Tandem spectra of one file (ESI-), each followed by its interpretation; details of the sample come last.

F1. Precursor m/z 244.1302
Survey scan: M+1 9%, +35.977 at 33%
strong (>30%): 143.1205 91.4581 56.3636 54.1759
Ion formula C10H18N3O4-; adduct and structure open. A better scan would help confirm this. Some main peaks are unassigned, so the spectrum may be mixed. Retention 10.3 min. Collision energy 53.

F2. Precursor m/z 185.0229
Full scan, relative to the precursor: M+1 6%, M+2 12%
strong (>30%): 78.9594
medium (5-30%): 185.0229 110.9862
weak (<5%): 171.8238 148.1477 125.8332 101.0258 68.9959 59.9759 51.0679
Likely inorganic or metal-containing ion. Estimated probability 0.80. Retention 10.3 min. Collision energy 53.

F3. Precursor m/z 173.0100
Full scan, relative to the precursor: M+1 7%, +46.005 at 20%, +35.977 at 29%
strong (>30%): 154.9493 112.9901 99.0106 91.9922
Ion formula probably C6H5O6-. Some main peaks are unassigned, so the spectrum may be mixed. Retention 10.4 min. Collision energy 53.

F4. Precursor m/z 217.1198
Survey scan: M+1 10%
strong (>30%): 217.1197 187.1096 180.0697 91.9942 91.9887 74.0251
Ion formula probably C9H17N2O4-. A better scan would help confirm this. Retention 10.4 min. Collision energy 53.

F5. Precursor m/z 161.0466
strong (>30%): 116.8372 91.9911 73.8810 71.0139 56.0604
Ion formula probably C7H5N4O-. This ion alone may not settle the call. The spectrum may be mixed. Retention 10.4 min. Collision energy 53.

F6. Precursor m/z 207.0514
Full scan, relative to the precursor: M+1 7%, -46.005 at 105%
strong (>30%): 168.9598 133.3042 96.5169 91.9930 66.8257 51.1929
Ion formula probably C7H11O7-. A better scan would help confirm this. Some main peaks are unassigned, so the spectrum may be mixed. Retention 10.4 min. Collision energy 53.

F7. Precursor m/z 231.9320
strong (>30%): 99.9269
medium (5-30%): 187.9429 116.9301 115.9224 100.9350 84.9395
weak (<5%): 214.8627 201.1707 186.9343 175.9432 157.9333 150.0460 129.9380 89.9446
Likely inorganic or metal-containing ion. Estimated probability 0.80. Retention 10.4 min. Collision energy 53.

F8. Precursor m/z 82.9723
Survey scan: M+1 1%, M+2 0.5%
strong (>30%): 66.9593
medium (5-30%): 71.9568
Likely inorganic or metal-containing ion. A better scan would help confirm this. Estimated probability 0.78. Retention 10.4 min. Collision energy 53.

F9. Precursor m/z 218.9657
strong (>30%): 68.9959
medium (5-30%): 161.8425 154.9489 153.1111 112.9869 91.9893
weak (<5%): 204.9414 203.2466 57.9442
Ion C3H2ClF6O2-, likely [M+Cl]- of C3H2F6O2; structure open. Estimated probability 0.83. Retention 10.4 min. Collision energy 53.
Peaks: 68.9959 CF3- (C2H2ClF3O2 lost)
Possible structures for C3H2F6O2 [M+Cl]- (probability): 1,1,1,3,3,3-hexafluoropropane-2,2-diol, OC(O)(C(F)(F)F)C(F)(F)F (0.57) | something else (0.43)

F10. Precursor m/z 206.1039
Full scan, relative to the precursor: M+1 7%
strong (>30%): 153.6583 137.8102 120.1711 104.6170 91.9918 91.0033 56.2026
Ion formula probably C8H16NO5-. A better scan would help confirm this. Some main peaks are unassigned, so the spectrum may be mixed. Retention 10.4 min. Collision energy 53.

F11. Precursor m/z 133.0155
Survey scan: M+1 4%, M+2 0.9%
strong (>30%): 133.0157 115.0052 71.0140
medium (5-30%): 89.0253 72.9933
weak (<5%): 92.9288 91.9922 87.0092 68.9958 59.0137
Ion formula probably C5HN4O-. A better scan would help confirm this. Retention 10.5 min. Collision energy 53.

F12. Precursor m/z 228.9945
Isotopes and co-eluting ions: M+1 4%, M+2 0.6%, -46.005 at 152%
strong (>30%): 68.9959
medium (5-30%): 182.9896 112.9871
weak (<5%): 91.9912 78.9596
Ion formula probably C4H3F6O4-. Estimated probability 0.84. Retention 10.5 min. Collision energy 53.
Peaks: 182.9896 C3HF6O2- (CH2O2 lost) | 68.9959 CF3- (C3H3F3O4 lost)

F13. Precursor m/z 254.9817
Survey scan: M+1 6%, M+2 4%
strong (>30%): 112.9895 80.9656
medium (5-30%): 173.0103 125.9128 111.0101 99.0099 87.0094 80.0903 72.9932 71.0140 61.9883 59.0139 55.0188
Ion formula probably C6H7O9S-. Retention 10.5 min. Collision energy 53.

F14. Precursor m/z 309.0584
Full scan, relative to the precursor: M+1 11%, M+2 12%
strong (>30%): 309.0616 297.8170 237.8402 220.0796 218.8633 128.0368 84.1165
Ion formula C10H17N2O5S2-; adduct and structure open. A better scan would help confirm this. Retention 10.5 min. Collision energy 53.

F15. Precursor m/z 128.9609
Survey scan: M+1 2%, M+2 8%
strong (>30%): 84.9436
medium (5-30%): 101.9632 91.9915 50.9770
Likely inorganic or metal-containing ion. A better scan would help confirm this. Estimated probability 0.78. Retention 10.5 min. Collision energy 53.

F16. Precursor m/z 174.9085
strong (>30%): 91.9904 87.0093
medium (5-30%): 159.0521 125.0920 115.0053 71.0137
Unassigned. The spectrum may be mixed. Retention 10.5 min. Collision energy 53.

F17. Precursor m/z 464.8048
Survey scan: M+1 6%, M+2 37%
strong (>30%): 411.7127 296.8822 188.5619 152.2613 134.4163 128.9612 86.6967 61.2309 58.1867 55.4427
Likely inorganic or metal-containing ion. A better scan would help confirm this. Estimated probability 0.78. Retention 10.6 min. Collision energy 53.

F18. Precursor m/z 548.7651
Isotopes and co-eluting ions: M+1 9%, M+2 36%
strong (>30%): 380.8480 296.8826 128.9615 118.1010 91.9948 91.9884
Likely inorganic or metal-containing ion. Estimated probability 0.80. Retention 10.7 min. Collision energy 53.

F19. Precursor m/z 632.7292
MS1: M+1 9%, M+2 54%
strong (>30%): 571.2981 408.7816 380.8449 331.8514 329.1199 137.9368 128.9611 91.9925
Likely inorganic or metal-containing ion. Estimated probability 0.65. Retention 10.7 min. Collision energy 53.

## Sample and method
Instrument: Thermo Q Exactive Orbitrap
Run type: pooled QC
This injection: treatment group: Quality Control; chromatography: HILIC; Merck SeQuant ZIC-HILIC (150 x 2.1 mm, 5 µm); material: Duodenum
Study: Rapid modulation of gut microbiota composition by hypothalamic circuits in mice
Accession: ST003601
